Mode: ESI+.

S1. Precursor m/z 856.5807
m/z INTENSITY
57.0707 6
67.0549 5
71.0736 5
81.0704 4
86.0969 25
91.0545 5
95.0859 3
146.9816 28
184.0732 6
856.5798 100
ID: Low-mass fragments fit 95.0859 C7H11+, 91.0545 C7H7+, 86.0969 C5H12N+, 81.0704 C6H9+. Retention 852 s.

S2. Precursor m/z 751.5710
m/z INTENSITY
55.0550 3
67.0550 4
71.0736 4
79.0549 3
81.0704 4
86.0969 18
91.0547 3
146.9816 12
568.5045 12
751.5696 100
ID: Low-mass fragments fit 91.0547 C7H7+, 86.0969 C5H12N+, 81.0704 C6H9+, 79.0549 C6H7+. Retention 923 s.

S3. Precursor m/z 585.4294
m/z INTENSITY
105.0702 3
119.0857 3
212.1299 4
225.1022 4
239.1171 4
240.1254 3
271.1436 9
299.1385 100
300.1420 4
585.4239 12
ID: The ion is C40H57O3+. A better scan would help confirm this. Much of the strong signal is not assigned to this ion. Retention 897 s.

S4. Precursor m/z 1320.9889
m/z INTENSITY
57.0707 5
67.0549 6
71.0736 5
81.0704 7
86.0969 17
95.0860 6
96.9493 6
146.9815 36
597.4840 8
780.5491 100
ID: Low-mass fragments fit 95.0860 C7H11+, 86.0969 C5H12N+, 81.0704 C6H9+, 67.0549 C5H7+. Retention 880 s.

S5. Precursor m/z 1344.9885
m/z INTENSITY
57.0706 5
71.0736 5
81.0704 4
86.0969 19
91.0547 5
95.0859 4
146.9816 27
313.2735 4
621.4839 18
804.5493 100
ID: Low-mass fragments fit 91.0547 C7H7+, 86.0969 C5H12N+. Retention 872 s.

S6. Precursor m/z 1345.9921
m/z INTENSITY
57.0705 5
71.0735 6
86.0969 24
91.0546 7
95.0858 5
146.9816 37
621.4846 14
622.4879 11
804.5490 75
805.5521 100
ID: Low-mass fragments fit 95.0858 C7H11+, 91.0546 C7H7+, 86.0969 C5H12N+. Retention 881 s.

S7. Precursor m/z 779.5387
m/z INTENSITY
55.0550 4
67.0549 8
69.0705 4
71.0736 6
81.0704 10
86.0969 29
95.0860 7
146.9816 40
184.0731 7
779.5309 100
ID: Probably PC 34:3, C42H78NO8P, as [M+Na]+. What was isolated is the M+1 isotope of that ion. Estimated probability 0.86. Retention 922 s.

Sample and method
Source: Homo sapiens
Study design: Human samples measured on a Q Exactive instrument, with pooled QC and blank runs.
Sample: method: Q Exactive
Study: data grenoble-08-06-2020-blabla
Repository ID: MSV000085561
